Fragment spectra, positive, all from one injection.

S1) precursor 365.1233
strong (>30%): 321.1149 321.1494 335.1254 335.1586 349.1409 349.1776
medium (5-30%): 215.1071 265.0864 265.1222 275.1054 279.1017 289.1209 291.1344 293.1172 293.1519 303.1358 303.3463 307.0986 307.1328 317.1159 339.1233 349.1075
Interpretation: Unknown. Retention 363 s.

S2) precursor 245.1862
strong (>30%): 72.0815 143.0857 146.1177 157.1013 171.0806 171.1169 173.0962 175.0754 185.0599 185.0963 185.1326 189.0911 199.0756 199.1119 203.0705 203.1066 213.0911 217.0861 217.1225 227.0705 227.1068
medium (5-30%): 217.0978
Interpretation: Ion formula probably C12H25N2O3+. This spectrum alone may not be enough to confirm it. Retention 364 s.

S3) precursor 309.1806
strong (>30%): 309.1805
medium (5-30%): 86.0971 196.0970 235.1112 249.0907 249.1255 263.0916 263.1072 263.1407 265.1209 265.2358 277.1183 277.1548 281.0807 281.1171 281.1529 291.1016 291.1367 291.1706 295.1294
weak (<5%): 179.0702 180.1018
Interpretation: Ion formula probably C16H25N2O4+. This spectrum alone may not be enough to confirm it. Retention 366 s.

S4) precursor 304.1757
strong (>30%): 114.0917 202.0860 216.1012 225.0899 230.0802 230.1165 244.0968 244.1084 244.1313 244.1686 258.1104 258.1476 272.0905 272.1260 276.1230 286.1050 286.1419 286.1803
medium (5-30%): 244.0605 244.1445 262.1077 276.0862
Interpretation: Likely calcium adduct ion: CaC9H29N4O3Na+. (p = 0.53). Retention 366 s.

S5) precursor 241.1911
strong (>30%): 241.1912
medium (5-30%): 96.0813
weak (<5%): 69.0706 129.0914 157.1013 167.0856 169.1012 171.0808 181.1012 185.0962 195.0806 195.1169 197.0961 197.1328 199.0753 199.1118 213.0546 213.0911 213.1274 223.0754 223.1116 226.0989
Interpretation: Ion formula probably C13H25N2O2+. This scan alone may not settle the call. Retention 368 s.

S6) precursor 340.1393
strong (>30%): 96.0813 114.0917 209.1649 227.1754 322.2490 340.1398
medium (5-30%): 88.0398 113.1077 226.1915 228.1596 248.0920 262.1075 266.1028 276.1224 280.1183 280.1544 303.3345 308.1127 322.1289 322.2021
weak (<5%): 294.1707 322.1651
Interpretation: The ion is C16H22NO7+. This scan alone may not settle the call. Retention 368 s.

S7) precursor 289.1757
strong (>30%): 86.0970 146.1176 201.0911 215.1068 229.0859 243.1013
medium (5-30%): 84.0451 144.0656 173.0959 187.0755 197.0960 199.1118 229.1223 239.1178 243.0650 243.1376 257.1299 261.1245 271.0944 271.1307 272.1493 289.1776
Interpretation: The ion is C13H25N2O5+. This scan alone may not settle the call. Retention 368 s.

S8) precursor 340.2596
strong (>30%): 340.2597 [C18H34N3O3+ precursor]
medium (5-30%): 96.0813 [C6H10N+] 114.0917 [C6H12NO+] 209.1648 [C12H21N2O+ (loss of C6H13NO2)] 227.1754 [C12H23N2O2+ (loss of C6H11NO)] 322.2490 [C18H32N3O2+ (loss of H2O)]
weak (<5%): 113.1077 [C6H13N2+] 219.9676 226.1914 [C12H24N3O+ (loss of C6H10O2)] 228.1596 [C12H22NO3+ (loss of C6H12N2)] 248.1283 262.1443 266.1022 266.1753 [C15H24NO3+ (loss of C3H10N2)] 276.1233 280.1181 280.1532 303.3321 308.1128 322.1300 322.1651 322.2024
Interpretation: Tentatively O=C1CCCCCNC(=O)CCCCCNC(=O)CCCCCN1 or a related isomer (C18H33N3O3, [M+H]+). Likely class: Lactams. (p = 0.52). Retention 368 s.
Structure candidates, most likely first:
  0.39 O=C1CCCCCNC(=O)CCCCCNC(=O)CCCCCN1 as [M+H]+
  0.03 6-[6-(6-aminohexanoylamino)hexanoylamino]hexanoic acid, NCCCCCC(=O)NCCCCCC(=O)NCCCCCC(=O)O as [M+H-H2O]+
  0.58 other

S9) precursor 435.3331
strong (>30%): 114.0917 [C6H12NO+] 209.1649 [C12H21N2O+] 322.2489 [C18H32N3O2+ (loss of C6H11NO)] 435.3331 [C24H43N4O3+ precursor]
medium (5-30%): 96.0813 [C6H10N+] 113.1077 [C6H13N2+] 226.1914 [C12H24N3O+] 339.2754 [C18H35N4O2+ (loss of C6H8O)]
weak (<5%): 69.0705 208.1808 [C12H22N3+] 210.1485 227.1752 228.1595 321.2644 417.1655 417.3228
Interpretation: Ion formula probably C24H43N4O3+. (p = 0.57). Retention 369 s.

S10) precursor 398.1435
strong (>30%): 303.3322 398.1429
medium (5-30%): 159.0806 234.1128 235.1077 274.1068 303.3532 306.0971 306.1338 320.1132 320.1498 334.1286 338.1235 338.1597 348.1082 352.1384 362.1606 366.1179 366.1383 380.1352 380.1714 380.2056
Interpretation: Neutral losses: H2O to 380.1352, CH4O to 366.1179, CH2O2 to 352.1384, CH2O2 + H2O to 334.1286. Retention 370 s.

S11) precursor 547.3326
strong (>30%): 89.0603 [C4H9O2+ from *CCOCCO] 133.0861 [C6H13O3+ from *CCOCCOCCO]
medium (5-30%): 87.0446 [C4H7O2+] 107.0706 [C4H11O3+ from *OCCOCCO] 131.0706 [C6H11O3+] 177.1122 [C8H17O4+ from *CCOCCOCCOCCO]
weak (<5%): 83.0497 86.0970 95.0497 107.0497 130.0867 137.0601 175.0970 239.1491 303.3357 515.1627 529.1755
Interpretation: [M+H]+ of C24H50O13, probably dodecaethylene glycol, OCCOCCOCCOCCOCCOCCOCCOCCOCCOCCOCCOCCO. Likely class: Organooxygen compounds. (p = 0.81). Retention 370 s.
Structure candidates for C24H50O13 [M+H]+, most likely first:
  0.81 dodecaethylene glycol, OCCOCCOCCOCCOCCOCCOCCOCCOCCOCCOCCOCCO
  0.19 other

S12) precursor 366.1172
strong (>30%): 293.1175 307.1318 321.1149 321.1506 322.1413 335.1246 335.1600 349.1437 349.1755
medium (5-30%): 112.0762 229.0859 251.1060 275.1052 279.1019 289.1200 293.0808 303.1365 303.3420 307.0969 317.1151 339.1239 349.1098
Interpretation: Likely calcium adduct ion: CaC17H26O4S+. (p = 0.60). Retention 371 s.

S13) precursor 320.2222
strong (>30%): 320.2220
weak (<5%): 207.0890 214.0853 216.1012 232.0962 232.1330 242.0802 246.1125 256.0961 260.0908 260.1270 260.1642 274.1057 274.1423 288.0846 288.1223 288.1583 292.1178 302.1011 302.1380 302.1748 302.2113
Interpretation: Unknown. Retention 372 s.

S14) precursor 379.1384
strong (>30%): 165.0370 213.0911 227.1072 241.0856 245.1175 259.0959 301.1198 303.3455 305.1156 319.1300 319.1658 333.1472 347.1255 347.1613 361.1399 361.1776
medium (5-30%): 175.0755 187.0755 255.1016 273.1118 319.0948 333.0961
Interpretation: The ion is C19H23O8+. This scan alone may not settle the call. Retention 373 s.

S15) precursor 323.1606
strong (>30%): 323.1612 [C16H23N2O5+ precursor]
medium (5-30%): 182.0813 [C9H12NO3+ (loss of C7H11NO2)] 263.1393 [C14H19N2O3+ (loss of C2H4O2)] 281.1497 [C14H21N2O4+ (loss of C2H2O)] 291.1342 [C15H19N2O4+ (loss of CH4O)] 305.1504 [C16H21N2O4+ (loss of H2O)]
weak (<5%): 138.0915 [C8H12NO+ (loss of C8H11NO4)] 217.0865 [C13H13O3+ (loss of C3H10N2O2)] 219.1493 [C13H19N2O+ (loss of C3H4O4)] 225.0867 246.1127 [C14H16NO3+ (loss of C2H7NO2)] 249.0905 249.1261 263.1054 273.1239 [C15H17N2O3+ (loss of CH6O2)] 277.1069 277.1225 277.1564 [C15H21N2O3+ (loss of CH2O2)] 291.0982 295.0960 295.1328 305.1166
Interpretation: Ion C16H23N2O5+, likely [M+H]+ of C16H22N2O5; structure open. (p = 0.85). Retention 374 s.
Structure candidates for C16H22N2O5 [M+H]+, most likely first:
  0.12 CCOC(=O)Cc1cc(NC(C)=O)c(CC(=O)OCC)cc1N
  0.11 CCOC(=O)c1ccc(N2CCOCC2)c(NC(=O)COC)c1 (in silico)
  0.05 CCN1C(=O)COCC1C(O)c1ccc(NC(=O)COC)cc1
  0.72 other

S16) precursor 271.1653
strong (>30%): 98.0606 [C5H8NO+ (loss of C8H15NO3)] 211.1443 [C11H19N2O2+ (loss of C2H4O2)] 271.1653 [C13H23N2O4+ precursor]
medium (5-30%): 183.0807 183.1172 197.0963 211.0756 211.1122 225.0912 225.1275 229.0862 243.1016 243.1382 253.0855 253.1220
weak (<5%): 169.1013 197.1326 201.0913 215.1068 227.1069 229.1223 243.0657
Interpretation: Ion formula probably C13H23N2O4+. Another ion of the same compound would help confirm this. (p = 0.82). Retention 374 s.

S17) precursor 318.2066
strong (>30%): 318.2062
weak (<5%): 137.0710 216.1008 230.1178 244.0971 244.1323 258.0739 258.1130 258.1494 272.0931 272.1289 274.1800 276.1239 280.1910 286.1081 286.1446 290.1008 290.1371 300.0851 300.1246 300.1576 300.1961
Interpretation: Ion formula probably C19H28NO3+. This scan alone may not settle the call. Retention 375 s.

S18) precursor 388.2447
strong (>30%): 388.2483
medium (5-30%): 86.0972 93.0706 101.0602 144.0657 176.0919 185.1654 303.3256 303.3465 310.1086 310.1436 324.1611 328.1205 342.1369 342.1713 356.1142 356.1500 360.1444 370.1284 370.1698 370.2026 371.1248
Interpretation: Ion formula probably C18H34N3O6+. This scan alone may not settle the call. Retention 376 s.

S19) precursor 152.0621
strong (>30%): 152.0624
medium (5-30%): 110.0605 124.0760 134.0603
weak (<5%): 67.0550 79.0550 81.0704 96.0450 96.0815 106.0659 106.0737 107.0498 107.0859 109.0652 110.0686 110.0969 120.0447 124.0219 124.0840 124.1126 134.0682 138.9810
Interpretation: Unknown. Retention 377 s.

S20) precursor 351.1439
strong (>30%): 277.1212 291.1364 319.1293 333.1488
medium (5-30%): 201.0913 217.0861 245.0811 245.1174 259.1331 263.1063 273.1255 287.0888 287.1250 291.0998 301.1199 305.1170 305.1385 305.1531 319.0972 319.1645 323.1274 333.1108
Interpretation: Ion formula probably C18H23O7+. Another ion of the same compound would help confirm this. Retention 377 s.

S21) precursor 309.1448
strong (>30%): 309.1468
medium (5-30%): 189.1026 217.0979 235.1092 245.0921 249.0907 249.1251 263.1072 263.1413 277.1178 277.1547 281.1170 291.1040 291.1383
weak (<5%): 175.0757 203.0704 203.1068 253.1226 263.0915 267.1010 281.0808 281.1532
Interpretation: Ion C15H21N2O5+, likely [M+H]+ of C15H20N2O5; structure open. Retention 378 s.

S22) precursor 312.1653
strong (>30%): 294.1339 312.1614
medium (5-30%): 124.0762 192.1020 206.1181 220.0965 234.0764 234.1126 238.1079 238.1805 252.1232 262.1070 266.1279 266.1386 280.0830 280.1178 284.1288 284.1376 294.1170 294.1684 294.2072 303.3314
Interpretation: Ion formula probably C12H26NO8+. This spectrum alone may not be enough to confirm it. Retention 378 s.

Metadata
Listed for the study as a whole: Synechococcus, environmental samples
MS platform: Orbitrap QExactive HF
Study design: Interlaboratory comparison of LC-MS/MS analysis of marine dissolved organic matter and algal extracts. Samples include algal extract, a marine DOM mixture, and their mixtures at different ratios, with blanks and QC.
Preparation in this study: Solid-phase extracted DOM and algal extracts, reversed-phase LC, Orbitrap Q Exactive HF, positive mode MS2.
Sample: material: marine DOM
Project: DOM Interlab-LCMS 2021 - lab15
